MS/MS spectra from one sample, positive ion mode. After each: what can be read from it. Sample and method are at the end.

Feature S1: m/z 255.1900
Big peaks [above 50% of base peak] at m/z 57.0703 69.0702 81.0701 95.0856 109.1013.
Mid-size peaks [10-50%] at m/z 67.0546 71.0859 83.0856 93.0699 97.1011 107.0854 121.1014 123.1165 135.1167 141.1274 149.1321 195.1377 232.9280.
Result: Fragments with one fitting formula: 109.1013 C8H13+, 95.0856 C7H11+, 81.0701 C6H9+. Observed at 5.5 min.

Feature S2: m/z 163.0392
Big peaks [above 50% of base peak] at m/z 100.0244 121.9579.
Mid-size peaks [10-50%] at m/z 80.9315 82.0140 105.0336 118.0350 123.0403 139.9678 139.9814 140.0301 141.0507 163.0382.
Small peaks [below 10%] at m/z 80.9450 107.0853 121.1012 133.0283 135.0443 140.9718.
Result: Composition C9H7O3+; not identified further. A better scan would help confirm this. Much of the strong signal is not assigned to this ion. Observed at 5.6 min.

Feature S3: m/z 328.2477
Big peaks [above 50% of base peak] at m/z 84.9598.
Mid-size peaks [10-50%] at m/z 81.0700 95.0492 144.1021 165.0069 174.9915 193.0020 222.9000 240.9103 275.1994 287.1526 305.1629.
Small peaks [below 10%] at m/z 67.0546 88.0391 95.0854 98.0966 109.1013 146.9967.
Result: Ion formula probably C18H34NO4+. Much of the strong signal is not assigned to this ion. Observed at 5.4 min.

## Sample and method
Sample origin: Mus musculus
MS platform: Q Exactive
Extract: methanol-water (4:1)
Method: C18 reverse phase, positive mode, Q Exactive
Strain: C57BL/6N
Treatment: sleep deprivation
Material: serum
Data set: ONR Primary - plasma
MassIVE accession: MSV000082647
